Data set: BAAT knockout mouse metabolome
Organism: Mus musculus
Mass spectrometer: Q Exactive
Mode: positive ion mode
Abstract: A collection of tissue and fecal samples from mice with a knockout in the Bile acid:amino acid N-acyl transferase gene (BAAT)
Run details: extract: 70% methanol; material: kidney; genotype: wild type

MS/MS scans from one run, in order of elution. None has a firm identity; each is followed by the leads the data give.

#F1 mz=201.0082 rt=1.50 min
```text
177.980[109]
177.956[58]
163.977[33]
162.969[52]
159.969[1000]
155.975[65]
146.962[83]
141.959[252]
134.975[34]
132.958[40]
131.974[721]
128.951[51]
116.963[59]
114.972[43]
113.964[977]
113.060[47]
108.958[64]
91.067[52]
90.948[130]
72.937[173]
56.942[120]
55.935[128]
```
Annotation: Likely inorganic or metal-containing ion. Estimated probability 0.80.

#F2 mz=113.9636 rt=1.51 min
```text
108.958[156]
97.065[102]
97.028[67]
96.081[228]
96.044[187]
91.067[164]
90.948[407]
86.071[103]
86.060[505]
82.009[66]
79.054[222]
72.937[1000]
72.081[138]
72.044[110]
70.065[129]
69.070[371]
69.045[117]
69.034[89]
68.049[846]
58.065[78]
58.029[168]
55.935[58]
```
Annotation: Reads as iron adduct ion (FeC2H4NO+). Estimated probability 0.97.

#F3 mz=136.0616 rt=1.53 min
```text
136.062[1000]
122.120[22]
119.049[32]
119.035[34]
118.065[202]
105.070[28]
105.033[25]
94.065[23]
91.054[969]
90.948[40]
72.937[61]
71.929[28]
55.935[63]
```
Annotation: The ion is C5H6N5+.

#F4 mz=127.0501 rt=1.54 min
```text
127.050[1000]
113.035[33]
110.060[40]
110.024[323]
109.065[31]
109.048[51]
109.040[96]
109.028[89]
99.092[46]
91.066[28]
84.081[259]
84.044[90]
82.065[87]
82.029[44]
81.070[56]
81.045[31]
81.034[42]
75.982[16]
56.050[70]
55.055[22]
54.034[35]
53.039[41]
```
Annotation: [M+H]+ of C5H6N2O2, probably Thymine, Cc1cnc(O)nc1O. Likely class: Diazines. Estimated probability 0.86.
Candidates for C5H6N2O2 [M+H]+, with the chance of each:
Thymine, Cc1cnc(O)nc1O (0.86)
something else (0.14)
Annotated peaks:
53.039 = C4H5+ (CH2N2O2 lost)
54.034 = C3H4N+ (C2H3NO2 lost)
55.055 = C4H7+ (CN2O2 lost)
56.050 = C3H6N+ (C2HNO2 lost)
81.045 = C4H5N2+ (CH2O2 lost)
82.029 = C4H4NO+ (CH3NO lost)
84.044 = C4H6NO+ (HNCO lost)
109.040 = C5H5N2O+ (H2O lost)
110.024 = C5H4NO2+ (NH3 lost)
113.035 = C4H5N2O2+ (CH2 lost)
127.050 = precursor

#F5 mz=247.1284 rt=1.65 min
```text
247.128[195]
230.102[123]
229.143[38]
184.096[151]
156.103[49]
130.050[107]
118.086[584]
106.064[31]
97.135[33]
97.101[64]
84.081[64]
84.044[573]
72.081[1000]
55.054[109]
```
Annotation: [M+H]+ of C10H18N2O5, probably gamma-glutamylvaline, CC(C)C(NC(=O)CCC(N)C(=O)O)C(=O)O. Likely class: Carboxylic acids and derivatives. Estimated probability 0.71.
Candidates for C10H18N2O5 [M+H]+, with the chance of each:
gamma-glutamylvaline, CC(C)C(NC(=O)CCC(N)C(=O)O)C(=O)O (0.71)
2-amino-5-[[(1S)-1-carboxybutyl]amino]-5-oxopentanoic acid, CCCC(NC(=O)CCC(N)C(=O)O)C(=O)O (0.04)
something else (0.25)
Annotated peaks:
55.054 = C4H7+
72.081 = C4H10N+ valine immonium
84.044 = C4H6NO+
84.081 = C5H10N+
97.101 = C7H13+
118.086 = C5H12NO2+ from *NC(C(=O)O)C(C)C
130.050 = C5H8NO3+ from *C(=O)CCC(N)C(=O)O
184.096 = C9H14NO3+ (CH5NO2 lost)
230.102 = C10H16NO5+ (NH3 lost)
247.128 = precursor

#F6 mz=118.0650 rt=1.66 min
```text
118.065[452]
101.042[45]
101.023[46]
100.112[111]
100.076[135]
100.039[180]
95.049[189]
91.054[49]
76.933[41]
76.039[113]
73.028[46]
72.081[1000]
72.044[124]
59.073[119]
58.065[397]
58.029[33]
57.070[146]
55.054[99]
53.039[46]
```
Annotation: The ion is C8H8N+. Much of the strong signal is not assigned to this ion.

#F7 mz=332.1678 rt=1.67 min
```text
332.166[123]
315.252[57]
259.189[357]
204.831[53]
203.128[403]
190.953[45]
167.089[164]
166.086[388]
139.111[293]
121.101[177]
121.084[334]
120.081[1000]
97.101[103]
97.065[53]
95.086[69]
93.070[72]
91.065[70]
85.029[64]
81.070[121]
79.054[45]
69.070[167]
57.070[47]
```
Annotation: The ion is C18H23N2O4+. The selected precursor is its M+1 isotope peak. Estimated probability 0.91.

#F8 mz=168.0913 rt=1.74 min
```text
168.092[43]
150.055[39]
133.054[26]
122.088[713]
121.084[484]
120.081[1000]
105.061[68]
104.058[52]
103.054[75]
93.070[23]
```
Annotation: By mass alone: 103.054 C8H7+.

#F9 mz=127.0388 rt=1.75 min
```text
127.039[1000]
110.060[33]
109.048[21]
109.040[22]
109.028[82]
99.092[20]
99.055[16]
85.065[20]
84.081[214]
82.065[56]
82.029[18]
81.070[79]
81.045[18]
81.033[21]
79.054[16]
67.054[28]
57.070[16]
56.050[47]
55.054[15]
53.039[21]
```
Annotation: Mass differences fit H2O to 109.028, CH2O2 to 81.033. By mass alone: 109.028 C6H5O2+, 82.029 C4H4NO+, 81.045 C4H5N2+, 81.033 C5H5O+, 79.054 C6H7+, 67.054 C5H7+, 55.054 C4H7+, 53.039 C4H5+.

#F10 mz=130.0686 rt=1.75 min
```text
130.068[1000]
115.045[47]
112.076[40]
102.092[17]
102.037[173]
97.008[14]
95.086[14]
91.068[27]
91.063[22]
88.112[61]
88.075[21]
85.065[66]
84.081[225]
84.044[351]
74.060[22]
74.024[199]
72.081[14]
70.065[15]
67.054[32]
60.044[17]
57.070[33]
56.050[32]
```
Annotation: Mass differences fit C2H4 to 102.037. By mass alone: 84.081 C5H10N+, 67.054 C5H7+, 57.070 C4H9+, 56.050 C3H6N+.

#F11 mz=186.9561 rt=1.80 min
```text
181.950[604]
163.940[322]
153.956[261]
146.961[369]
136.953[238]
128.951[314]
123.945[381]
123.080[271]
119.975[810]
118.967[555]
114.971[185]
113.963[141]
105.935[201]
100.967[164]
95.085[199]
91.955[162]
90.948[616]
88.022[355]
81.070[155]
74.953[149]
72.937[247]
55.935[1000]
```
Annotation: Likely inorganic or metal-containing ion. Estimated probability 0.80.

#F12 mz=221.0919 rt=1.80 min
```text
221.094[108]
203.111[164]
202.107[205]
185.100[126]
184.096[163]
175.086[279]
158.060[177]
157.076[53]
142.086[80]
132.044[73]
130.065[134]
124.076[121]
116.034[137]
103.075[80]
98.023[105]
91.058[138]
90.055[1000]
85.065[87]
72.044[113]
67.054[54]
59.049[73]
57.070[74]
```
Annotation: Tentative composition C11H13N2O3+. Estimated probability 0.69.
Candidates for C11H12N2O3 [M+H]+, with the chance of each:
Oxindolylalanine, NC(CC1C(=O)Nc2ccccc21)C(=O)O (0.15)
something else (0.85)
Annotated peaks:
57.070 = C4H9+
59.049 = C3H7O+
67.054 = C5H7+
72.044 = C3H6NO+
85.065 = C5H9O+
90.055 = C3H8NO2+
98.023 = C4H4NO2+
116.034 = C4H6NO3+
124.076 = C7H10NO+ (C4H3NO2 lost)
130.065 = C9H8N+ (C2H5NO3 lost)
132.044 = C8H6NO+ (C3H7NO2 lost)
157.076 = C10H9N2+ (CH2O2 + H2O lost)
158.060 = C10H8NO+ (CH5NO2 lost)
175.086 = C10H11N2O+ (CH2O2 lost)
221.094 = precursor

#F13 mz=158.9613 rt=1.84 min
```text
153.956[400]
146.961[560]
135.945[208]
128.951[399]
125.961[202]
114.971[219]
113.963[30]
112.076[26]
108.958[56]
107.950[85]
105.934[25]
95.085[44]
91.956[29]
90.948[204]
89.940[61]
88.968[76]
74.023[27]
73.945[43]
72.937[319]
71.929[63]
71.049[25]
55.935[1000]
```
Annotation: Likely inorganic or metal-containing ion. Estimated probability 0.80.

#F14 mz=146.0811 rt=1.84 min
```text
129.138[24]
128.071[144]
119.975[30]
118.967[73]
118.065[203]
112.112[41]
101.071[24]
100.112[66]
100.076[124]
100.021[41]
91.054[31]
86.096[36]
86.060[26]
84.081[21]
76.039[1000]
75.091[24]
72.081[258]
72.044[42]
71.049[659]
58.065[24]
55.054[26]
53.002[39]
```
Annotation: Tentatively N-Isobutyrylglycine, CC(C)C(=O)NCC(=O)O (C6H11NO3, [M+H]+). Likely class: Carboxylic acids and derivatives. Estimated probability 0.66.
Candidates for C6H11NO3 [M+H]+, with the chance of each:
N-Isobutyrylglycine, CC(C)C(=O)NCC(=O)O (0.66)
N-butyrylglycine, CCCC(=O)NCC(=O)O (0.07)
something else (0.27)
Annotated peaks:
71.049 = C4H7O+ (C2H5NO2 lost)
72.044 = C3H6NO+ (C3H6O2 lost)
72.081 = C4H10N+ (C2H2O3 lost)
76.039 = C2H6NO2+ (C4H6O lost)
100.076 = C5H10NO+ (CH2O2 lost)
128.071 = C6H10NO2+ (H2O lost)

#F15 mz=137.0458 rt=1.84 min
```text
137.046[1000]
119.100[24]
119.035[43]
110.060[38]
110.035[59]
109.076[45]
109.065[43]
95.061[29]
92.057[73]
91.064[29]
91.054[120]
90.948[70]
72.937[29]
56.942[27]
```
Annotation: The ion is C5H5N4O+.

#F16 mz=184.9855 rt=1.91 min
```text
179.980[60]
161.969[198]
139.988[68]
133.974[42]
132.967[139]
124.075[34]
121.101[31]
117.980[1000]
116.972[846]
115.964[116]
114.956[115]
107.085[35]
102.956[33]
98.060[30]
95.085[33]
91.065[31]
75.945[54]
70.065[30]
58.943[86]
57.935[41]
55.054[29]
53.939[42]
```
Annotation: Likely inorganic or metal-containing ion. Estimated probability 0.80.

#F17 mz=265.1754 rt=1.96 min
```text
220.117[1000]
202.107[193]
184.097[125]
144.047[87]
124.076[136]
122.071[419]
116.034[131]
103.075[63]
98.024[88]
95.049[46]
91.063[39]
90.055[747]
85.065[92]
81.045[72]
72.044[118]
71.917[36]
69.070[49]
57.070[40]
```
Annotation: C11H25N2O5+; most likely C11H21NO5 as [M+NH4]+. No structure assigned. Likely class: Carboxylic acids and derivatives. Estimated probability 0.85.
Candidates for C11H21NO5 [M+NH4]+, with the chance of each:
CCOC(=O)CCNC(=O)C(O)C(C)(C)CO (0.18)
CCOCC(C)(C)C(O)C(=O)NCCC(=O)O (0.04)
something else (0.78)
Annotated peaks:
57.070 = C4H9+
69.070 = C5H9+
72.044 = C3H6NO+
81.045 = C4H5N2+
85.065 = C5H9O+
90.055 = C3H8NO2+
95.049 = C6H7O+
98.024 = C4H4NO2+
103.075 = C5H11O2+
116.034 = C4H6NO3+
184.097 = C9H14NO3+ (C2H11NO2 lost)
202.107 = C9H16NO4+ (C2H9NO lost)
220.117 = C9H18NO5+ (C2H7N lost)

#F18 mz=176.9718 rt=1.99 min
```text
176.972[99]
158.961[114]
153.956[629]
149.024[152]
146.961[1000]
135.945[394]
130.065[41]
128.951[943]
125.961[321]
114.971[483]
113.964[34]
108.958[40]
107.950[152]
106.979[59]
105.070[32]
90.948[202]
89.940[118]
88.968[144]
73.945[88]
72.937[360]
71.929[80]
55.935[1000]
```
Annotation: Likely inorganic or metal-containing ion. Estimated probability 0.80.

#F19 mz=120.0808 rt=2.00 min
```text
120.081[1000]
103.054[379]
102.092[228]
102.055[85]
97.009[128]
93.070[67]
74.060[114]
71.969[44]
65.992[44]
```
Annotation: The ion is C8H10N+.

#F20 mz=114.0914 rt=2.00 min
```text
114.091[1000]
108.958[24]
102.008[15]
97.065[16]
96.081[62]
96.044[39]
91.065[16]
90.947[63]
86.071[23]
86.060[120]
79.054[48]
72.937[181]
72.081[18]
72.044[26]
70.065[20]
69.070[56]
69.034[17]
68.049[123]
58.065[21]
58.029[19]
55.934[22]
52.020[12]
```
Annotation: C6H12NO+; most likely C6H11NO as [M+H]+. No structure assigned. Estimated probability 0.72.
Candidates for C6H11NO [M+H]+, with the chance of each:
Caprolactam, OC1=NCCCCC1 (0.42)
cyclopentanecarboxamide, NC(=O)C1CCCC1 (0.03)
2-hydroxyhexanenitrile, CCCCC(O)C#N (0.03)
something else (0.52)
Annotated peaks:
58.029 = C2H4NO+ (C4H8 lost)
58.065 = C3H8N+ (C3H4O lost)
68.049 = C4H6N+ (C2H6O lost)
69.034 = C4H5O+ (C2H7N lost)
69.070 = C5H9+ (CH3NO lost)
70.065 = C4H8N+ (C2H4O lost)
72.044 = C3H6NO+ (C3H6 lost)
72.081 = C4H10N+ (C2H2O lost)
79.054 = C6H7+ (H2O + NH3 lost)
86.060 = C4H8NO+ (C2H4 lost)
96.081 = C6H10N+ (H2O lost)
97.065 = C6H9O+ (NH3 lost)
114.091 = precursor

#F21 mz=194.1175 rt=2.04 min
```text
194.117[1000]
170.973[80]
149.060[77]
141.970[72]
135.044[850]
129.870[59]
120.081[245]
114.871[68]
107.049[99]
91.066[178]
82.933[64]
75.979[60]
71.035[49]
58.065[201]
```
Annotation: C11H16NO2+; most likely C11H15NO2 as [M+H]+. No structure assigned. Estimated probability 0.90.
Annotated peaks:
58.065 = C3H8N+
107.049 = C7H7O+ (C4H9NO lost)
120.081 = C8H10N+ (C3H6O2 lost)
135.044 = C8H7O2+ (C3H9N lost)
149.060 = C9H9O2+ (C2H7N lost)
194.117 = precursor

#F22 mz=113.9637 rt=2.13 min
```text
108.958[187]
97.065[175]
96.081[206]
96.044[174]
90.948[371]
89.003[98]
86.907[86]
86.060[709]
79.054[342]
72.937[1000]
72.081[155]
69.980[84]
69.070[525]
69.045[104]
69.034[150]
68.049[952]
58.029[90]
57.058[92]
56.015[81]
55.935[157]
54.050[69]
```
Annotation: Reads as iron adduct ion (FeC2H4NO+). Estimated probability 0.97.
